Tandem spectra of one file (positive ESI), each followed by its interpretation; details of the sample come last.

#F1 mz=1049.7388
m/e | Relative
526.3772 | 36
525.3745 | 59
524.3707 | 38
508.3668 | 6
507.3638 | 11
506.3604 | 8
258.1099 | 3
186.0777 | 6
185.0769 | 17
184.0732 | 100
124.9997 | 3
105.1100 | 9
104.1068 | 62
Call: Ion formula C52H109N2O14P2+; adduct and structure open. The selected precursor is its M+2 isotope peak. Retention time: 9.2 min.

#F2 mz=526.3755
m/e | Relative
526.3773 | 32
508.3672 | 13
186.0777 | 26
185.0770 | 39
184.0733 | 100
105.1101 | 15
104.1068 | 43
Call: Ion formula probably C26H55NO7P+. The selected precursor is its M+2 isotope peak. Retention time: 9.3 min.

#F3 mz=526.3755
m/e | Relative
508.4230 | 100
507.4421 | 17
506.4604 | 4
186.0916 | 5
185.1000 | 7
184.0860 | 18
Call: Ion formula probably C26H55NO7P+. The selected precursor is its M+2 isotope peak. Retention time: 9.3 min.

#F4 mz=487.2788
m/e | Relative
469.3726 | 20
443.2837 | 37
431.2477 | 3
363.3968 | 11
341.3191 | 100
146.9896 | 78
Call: Ion formula probably C23H45NaO7P+. This scan alone may not settle the call. Retention time: 9.3 min.

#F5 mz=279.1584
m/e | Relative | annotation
262.1794 | 3 | 
261.2206 | 5 | 
243.2153 | 2 | 
149.0231 | 100 | C8H5O3+
137.1329 | 4 | 
123.1165 | 5 | C9H15+
121.1003 | 2 | 
109.1011 | 5 | C8H13+
95.0850 | 7 | C7H11+
Call: Tentatively Dibutyl phthalate, CCCCOC(=O)c1ccccc1C(=O)OCCCC or a related isomer (C16H22O4, [M+H]+). Class: Benzene and substituted derivatives. Retention time: 9.3 min.
Chance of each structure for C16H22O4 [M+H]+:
0.51 Dibutyl phthalate, CCCCOC(=O)c1ccccc1C(=O)OCCCC
0.07 Diisobutyl phthalate, CC(C)COC(=O)c1ccccc1C(=O)OCC(C)C
0.05 MEHP, CCCCC(CC)COC(=O)c1ccccc1C(=O)O
0.37 other

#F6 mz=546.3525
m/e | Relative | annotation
487.2789 | 100 | C23H45NaO7P+
341.3048 | 5 | C21H41O3+
146.9818 | 8 | C2H5NaO4P+
104.1068 | 40 | C5H14NO+
Call: Likely the lipid LPC 18:0 (C26H54NO7P, [M+Na]+). Retention time: 9.6 min.

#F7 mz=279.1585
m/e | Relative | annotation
261.2223 | 5 | 
234.7329 | 2 | 
205.9775 | 2 | 
149.0233 | 100 | C8H5O3+
137.1311 | 3 | 
123.1164 | 3 | 
109.1015 | 6 | C8H13+
95.0853 | 8 | C7H11+
Call: Tentatively Dibutyl phthalate, CCCCOC(=O)c1ccccc1C(=O)OCCCC or a related isomer (C16H22O4, [M+H]+). Class: Benzene and substituted derivatives. Retention time: 9.7 min.
Chance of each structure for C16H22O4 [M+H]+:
0.51 Dibutyl phthalate, CCCCOC(=O)c1ccccc1C(=O)OCCCC
0.07 Diisobutyl phthalate, CC(C)COC(=O)c1ccccc1C(=O)OCC(C)C
0.05 MEHP, CCCCC(CC)COC(=O)c1ccccc1C(=O)O
0.37 other

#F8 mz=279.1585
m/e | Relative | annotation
262.1805 | 5 | 
220.9679 | 3 | 
149.0232 | 100 | C8H5O3+
137.1327 | 2 | 
123.1165 | 3 | 
109.1017 | 3 | 
95.0851 | 5 | C7H11+
Call: Tentatively Dibutyl phthalate, CCCCOC(=O)c1ccccc1C(=O)OCCCC or a related isomer (C16H22O4, [M+H]+). Retention time: 9.8 min.
Chance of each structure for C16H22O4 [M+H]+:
0.52 Dibutyl phthalate, CCCCOC(=O)c1ccccc1C(=O)OCCCC
0.07 Diisobutyl phthalate, CC(C)COC(=O)c1ccccc1C(=O)OCC(C)C
0.05 MEHP, CCCCC(CC)COC(=O)c1ccccc1C(=O)O
0.36 other

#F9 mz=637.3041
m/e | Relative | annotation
637.3048 | 100 | precursor
581.2422 | 16 | C29H43O8P2+
525.1800 | 7 | C25H35O8P2+
469.1176 | 1 | C21H27O8P2+
449.1483 | 2 | C19H31O8P2+
393.0862 | 11 | C15H23O8P2+
363.1715 | 1 | 
337.0237 | 3 | C11H15O8P2+
260.9930 | 1 | 
184.0732 | 2 | 
147.1168 | 1 | C11H15+
Call: Tentatively CC(C)(C)c1ccc(OP2(=O)OCC3(CO2)COP(=O)(Oc2ccc(C(C)(C)C)cc2C(C)(C)C)OC3)c(C(C)(C)C)c1 (C33H50O8P2, [M+H]+). This scan alone may not settle the call. Retention time: 9.8 min.
Chance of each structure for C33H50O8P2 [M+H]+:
0.60 CC(C)(C)c1ccc(OP2(=O)OCC3(CO2)COP(=O)(Oc2ccc(C(C)(C)C)cc2C(C)(C)C)OC3)c(C(C)(C)C)c1
0.40 other

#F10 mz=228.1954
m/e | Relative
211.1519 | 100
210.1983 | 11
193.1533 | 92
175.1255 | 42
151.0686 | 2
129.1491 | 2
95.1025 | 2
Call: Ion formula C13H26NO2+; adduct and structure open. This scan alone may not settle the call. Much of the strong signal is not assigned to this ion. Retention time: 9.9 min.

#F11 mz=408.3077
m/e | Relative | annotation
408.3047 | 26 | precursor
390.2977 | 11 | C22H41NNaO3+
334.2708 | 100 | C19H37NNaO2+
268.8920 | 8 | 
268.1784 | 10 | 
267.1762 | 62 | 
266.1725 | 60 | C13H25NNaO3+
250.1782 | 55 | C13H25NNaO2+
249.1659 | 29 | 
248.1618 | 39 | C13H23NNaO2+
221.1770 | 7 | 
178.1199 | 6 | C9H17NNaO+
137.0184 | 26 | 
128.9535 | 8 | 
Call: Ion formula probably C22H43NNaO4+. This ion alone may not settle the call. Retention time: 9.9 min.

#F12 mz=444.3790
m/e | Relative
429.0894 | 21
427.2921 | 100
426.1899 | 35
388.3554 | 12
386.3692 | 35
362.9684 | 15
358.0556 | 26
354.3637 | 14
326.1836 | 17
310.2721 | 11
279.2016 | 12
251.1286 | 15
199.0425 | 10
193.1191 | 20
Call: Reads as siloxane background ion. This scan alone may not settle the call. Retention time: 10.0 min.

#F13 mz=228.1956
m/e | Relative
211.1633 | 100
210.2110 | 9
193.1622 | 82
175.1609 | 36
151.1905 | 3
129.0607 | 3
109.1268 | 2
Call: Ion formula C13H26NO2+; adduct and structure open. This scan alone may not settle the call. Much of the strong signal is not assigned to this ion. Retention time: 10.0 min.

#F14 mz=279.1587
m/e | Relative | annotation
262.1809 | 3 | 
261.2198 | 3 | 
248.0685 | 2 | 
223.1684 | 3 | 
220.9711 | 3 | 
151.1477 | 2 | 
149.0232 | 100 | C8H5O3+
109.1010 | 3 | 
95.0850 | 4 | C7H11+
Call: Tentatively Dibutyl phthalate, CCCCOC(=O)c1ccccc1C(=O)OCCCC or a related isomer (C16H22O4, [M+H]+). Class: Benzene and substituted derivatives. Retention time: 10.1 min.
Chance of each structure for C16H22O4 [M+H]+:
0.51 Dibutyl phthalate, CCCCOC(=O)c1ccccc1C(=O)OCCCC
0.07 Diisobutyl phthalate, CC(C)COC(=O)c1ccccc1C(=O)OCC(C)C
0.05 MEHP, CCCCC(CC)COC(=O)c1ccccc1C(=O)O
0.37 other

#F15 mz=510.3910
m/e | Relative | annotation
510.3915 | 63 | precursor
184.0733 | 22 | C5H15NO4P+
124.9998 | 4 | 
104.1068 | 100 | C5H14NO+
Call: Likely the lipid LPC O-18:0 (C26H56NO6P, [M+H]+). Retention time: 10.1 min.

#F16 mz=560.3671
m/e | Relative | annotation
542.4648 | 4 | 
541.4626 | 5 | 
501.2939 | 100 | C24H47NaO7P+
500.3199 | 5 | 
417.3725 | 2 | 
355.3193 | 4 | 
319.2635 | 2 | 
146.9820 | 7 | C2H5NaO4P+
128.9530 | 2 | 
104.1068 | 43 | C5H14NO+
Call: Likely formula C27H56NO7P ([M+Na]+, ion C27H56NNaO7P+). Class: Glycerophospholipids. Retention time: 10.2 min.

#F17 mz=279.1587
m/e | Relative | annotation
262.1785 | 3 | 
261.2206 | 4 | 
220.9691 | 2 | 
149.0232 | 100 | C8H5O3+
137.1327 | 3 | 
135.1177 | 2 | 
123.1174 | 3 | 
109.1009 | 4 | 
95.0854 | 4 | 
Call: Tentatively Dibutyl phthalate, CCCCOC(=O)c1ccccc1C(=O)OCCCC or a related isomer (C16H22O4, [M+H]+). Class: Benzene and substituted derivatives. Retention time: 10.2 min.
Chance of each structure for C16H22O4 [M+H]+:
0.51 Dibutyl phthalate, CCCCOC(=O)c1ccccc1C(=O)OCCCC
0.07 Diisobutyl phthalate, CC(C)COC(=O)c1ccccc1C(=O)OCC(C)C
0.05 MEHP, CCCCC(CC)COC(=O)c1ccccc1C(=O)O
0.37 other

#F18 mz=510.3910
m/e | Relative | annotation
510.3913 | 57 | precursor
467.2513 | 4 | 
449.2403 | 52 | 
184.0733 | 21 | C5H15NO4P+
167.9798 | 24 | 
124.9998 | 3 | 
104.1068 | 100 | C5H14NO+
Call: A weak lead: LPC O-18:0, C26H56NO6P, [M+H]+. Retention time: 10.3 min.

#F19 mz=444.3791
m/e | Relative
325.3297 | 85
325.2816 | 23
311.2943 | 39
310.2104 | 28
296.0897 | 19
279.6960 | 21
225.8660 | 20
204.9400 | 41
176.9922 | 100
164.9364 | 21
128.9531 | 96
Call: Reads as siloxane background ion. This scan alone may not settle the call. Retention time: 10.3 min.

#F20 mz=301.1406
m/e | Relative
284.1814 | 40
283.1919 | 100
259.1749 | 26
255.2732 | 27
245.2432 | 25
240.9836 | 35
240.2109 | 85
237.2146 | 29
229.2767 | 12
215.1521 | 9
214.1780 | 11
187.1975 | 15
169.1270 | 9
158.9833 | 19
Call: Ion formula probably C16H22NaO4+. This scan alone may not settle the call. Much of the strong signal is not assigned to this ion. Retention time: 10.4 min.

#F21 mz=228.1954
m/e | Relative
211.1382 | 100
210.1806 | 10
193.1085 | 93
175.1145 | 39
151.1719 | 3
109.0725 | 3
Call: Ion formula probably C13H26NO2+. This scan alone may not settle the call. Much of the strong signal is not assigned to this ion. Retention time: 10.4 min.

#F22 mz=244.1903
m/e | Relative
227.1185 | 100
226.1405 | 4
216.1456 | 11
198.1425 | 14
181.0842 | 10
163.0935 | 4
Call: Ion formula C13H26NO3+; adduct and structure open. This scan alone may not settle the call. Much of the strong signal is not assigned to this ion. Retention time: 10.5 min.

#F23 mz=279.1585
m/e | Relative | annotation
151.1481 | 2 | 
149.0233 | 100 | C8H5O3+
137.1328 | 3 | 
123.1168 | 4 | 
109.1009 | 4 | 
95.0853 | 8 | C7H11+
Call: Tentatively Dibutyl phthalate, CCCCOC(=O)c1ccccc1C(=O)OCCCC or a related isomer (C16H22O4, [M+H]+). Retention time: 10.7 min.
Chance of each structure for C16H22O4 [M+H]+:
0.51 Dibutyl phthalate, CCCCOC(=O)c1ccccc1C(=O)OCCCC
0.07 Diisobutyl phthalate, CC(C)COC(=O)c1ccccc1C(=O)OCC(C)C
0.05 MEHP, CCCCC(CC)COC(=O)c1ccccc1C(=O)O
0.37 other

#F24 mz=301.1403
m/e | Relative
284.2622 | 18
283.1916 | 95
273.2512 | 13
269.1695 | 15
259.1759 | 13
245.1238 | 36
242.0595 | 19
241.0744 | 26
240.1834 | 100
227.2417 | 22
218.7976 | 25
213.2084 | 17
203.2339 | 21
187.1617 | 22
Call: Ion formula probably C16H22NaO4+. This scan alone may not settle the call. Much of the strong signal is not assigned to this ion. Retention time: 10.8 min.

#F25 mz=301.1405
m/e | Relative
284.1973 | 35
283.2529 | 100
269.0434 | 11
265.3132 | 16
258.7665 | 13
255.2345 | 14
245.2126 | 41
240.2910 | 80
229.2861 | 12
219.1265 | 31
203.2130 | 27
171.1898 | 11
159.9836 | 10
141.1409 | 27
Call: Ion formula probably C16H22NaO4+. This scan alone may not settle the call. Much of the strong signal is not assigned to this ion. Retention time: 10.9 min.

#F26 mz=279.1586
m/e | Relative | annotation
262.1822 | 3 | 
149.0232 | 100 | C8H5O3+
137.1329 | 2 | 
123.1162 | 4 | 
109.1010 | 3 | 
95.0853 | 6 | C7H11+
Call: Tentatively Dibutyl phthalate, CCCCOC(=O)c1ccccc1C(=O)OCCCC or a related isomer (C16H22O4, [M+H]+). Class: Benzene and substituted derivatives. Retention time: 11.0 min.
Chance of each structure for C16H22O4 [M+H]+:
0.52 Dibutyl phthalate, CCCCOC(=O)c1ccccc1C(=O)OCCCC
0.07 Diisobutyl phthalate, CC(C)COC(=O)c1ccccc1C(=O)OCC(C)C
0.05 MEHP, CCCCC(CC)COC(=O)c1ccccc1C(=O)O
0.36 other

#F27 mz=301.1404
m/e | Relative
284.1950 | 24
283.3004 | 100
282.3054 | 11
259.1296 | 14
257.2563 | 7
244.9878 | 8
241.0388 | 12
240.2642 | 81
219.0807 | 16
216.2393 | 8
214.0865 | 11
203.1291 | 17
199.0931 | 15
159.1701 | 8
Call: Ion formula probably C16H22NaO4+. This scan alone may not settle the call. Much of the strong signal is not assigned to this ion. Retention time: 11.1 min.

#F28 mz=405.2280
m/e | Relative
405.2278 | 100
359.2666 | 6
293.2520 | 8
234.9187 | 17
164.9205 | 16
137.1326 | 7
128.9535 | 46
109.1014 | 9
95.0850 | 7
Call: Small ions: 137.1326 C10H17+, 109.1014 C8H13+, 95.0850 C7H11+. Retention time: 11.1 min.

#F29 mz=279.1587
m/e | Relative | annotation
262.1811 | 3 | 
261.2200 | 3 | 
220.9707 | 2 | 
149.0233 | 100 | C8H5O3+
137.1324 | 3 | 
123.1182 | 4 | 
109.1012 | 6 | C8H13+
95.0853 | 5 | C7H11+
Call: Tentatively Dibutyl phthalate, CCCCOC(=O)c1ccccc1C(=O)OCCCC or a related isomer (C16H22O4, [M+H]+). Class: Benzene and substituted derivatives. Retention time: 11.2 min.
Chance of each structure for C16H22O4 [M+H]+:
0.52 Dibutyl phthalate, CCCCOC(=O)c1ccccc1C(=O)OCCCC
0.07 Diisobutyl phthalate, CC(C)COC(=O)c1ccccc1C(=O)OCC(C)C
0.05 MEHP, CCCCC(CC)COC(=O)c1ccccc1C(=O)O
0.36 other

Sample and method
Instrument: LTQ Velos ETD
Study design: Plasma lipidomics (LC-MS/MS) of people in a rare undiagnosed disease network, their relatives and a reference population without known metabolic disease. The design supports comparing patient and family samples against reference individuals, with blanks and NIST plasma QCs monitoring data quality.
Method: LC-MS/MS lipidomics positive mode
Run type: pooled QC
Project: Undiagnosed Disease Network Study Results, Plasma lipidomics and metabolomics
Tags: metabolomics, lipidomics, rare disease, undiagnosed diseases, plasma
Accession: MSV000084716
